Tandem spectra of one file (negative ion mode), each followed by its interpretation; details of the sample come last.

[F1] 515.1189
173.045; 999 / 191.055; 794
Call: Likely Isochlorogenic acid A, O=C(C=Cc1ccc(O)c(O)c1)OC1CC(O)(C(=O)O)CC(OC(=O)C=Cc2ccc(O)c(O)c2)C1O or a close isomer (C25H24O12, [M-H]-). Estimated probability 0.81. RT = 670 s Energy setting: 30.
Peaks:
  173.045 C7H9O5-
  191.055 C7H11O6-
Candidates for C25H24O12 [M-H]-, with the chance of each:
  0.25 Isochlorogenic acid A, O=C(C=Cc1ccc(O)c(O)c1)OC1CC(O)(C(=O)O)CC(OC(=O)C=Cc2ccc(O)c(O)c2)C1O
  0.21 3,4-di-O-caffeoylquinic acid, O=C(C=Cc1ccc(O)c(O)c1)OC1CC(O)(C(=O)O)CC(O)C1OC(=O)C=Cc1ccc(O)c(O)c1
  0.17 Cynarin, O=C(C=Cc1ccc(O)c(O)c1)OC1CC(OC(=O)C=Cc2ccc(O)c(O)c2)(C(=O)O)CC(O)C1O
  0.08 1,4-Dicaffeoylquinic acid, O=C(C=Cc1ccc(O)c(O)c1)OC1C(O)CC(OC(=O)C=Cc2ccc(O)c(O)c2)(C(=O)O)CC1O
  0.06 O=C(C=Cc1ccc(O)c(O)c1)OC1CC(OC(=O)C=Cc2ccc(O)c(O)c2)C(O)C(O)(C(=O)O)C1
  0.23 not listed

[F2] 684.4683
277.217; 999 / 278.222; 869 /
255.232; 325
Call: Probably PA 35:3, C38H69O8P, as [M-H]-. What was isolated is the M+1 isotope of that ion. Estimated probability 0.83. RT = 671 s Energy setting: 30.

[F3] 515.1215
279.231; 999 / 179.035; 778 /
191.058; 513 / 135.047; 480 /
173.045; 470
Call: Ion formula C25H23O12-; adduct and structure open. This scan alone may not settle the call. RT = 671 s Energy setting: 30.

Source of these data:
Species: Ipomoea batatas
Acquired on: Shimadzu LCMS-9030
Preparation in this study: Leaves ground in liquid nitrogen, extracted with 80% ice-cold methanol, sonicated, centrifuged, filtered (0.22 µm). Reversed-phase C18 UHPLC, Shimadzu LCMS-9030 qTOF, negative mode.
Method: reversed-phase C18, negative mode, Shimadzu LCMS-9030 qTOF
Strain: Bellevue
Extract: 80% methanol
Material: leaves
Project: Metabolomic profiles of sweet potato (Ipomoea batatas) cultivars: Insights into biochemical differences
